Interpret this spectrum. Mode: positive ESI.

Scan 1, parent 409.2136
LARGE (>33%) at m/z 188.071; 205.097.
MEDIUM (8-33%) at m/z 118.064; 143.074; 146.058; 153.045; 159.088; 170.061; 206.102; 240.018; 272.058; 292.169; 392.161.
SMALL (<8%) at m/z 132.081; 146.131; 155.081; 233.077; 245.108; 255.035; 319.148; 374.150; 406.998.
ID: Tentative composition C24H29N2O4+. Estimated probability 0.58. Retention 1.1 min.
Peaks:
- 292.169 C20H22NO+
- 245.108 C17H13N2+
- 205.097 C11H13N2O2+
- 188.071 C11H10NO2+
- 155.081 C7H11N2O2+
- 146.058 C9H8NO+
- 132.081 C9H10N+
- 118.064 C8H8N+
Candidates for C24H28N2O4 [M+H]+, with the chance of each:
- 0.20 CC(C)c1ccc(OCCCC(=O)NC(Cc2c[nH]c3ccccc23)C(=O)O)cc1
- 0.04 CC(C(=O)NC(Cc1c[nH]c2ccccc12)C(=O)O)c1ccc(CC(C)(C)O)cc1 (in silico)
- 0.76 not listed

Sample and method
Species: Homo sapiens
Instrument: maXis
This injection: material: skin swab
Title: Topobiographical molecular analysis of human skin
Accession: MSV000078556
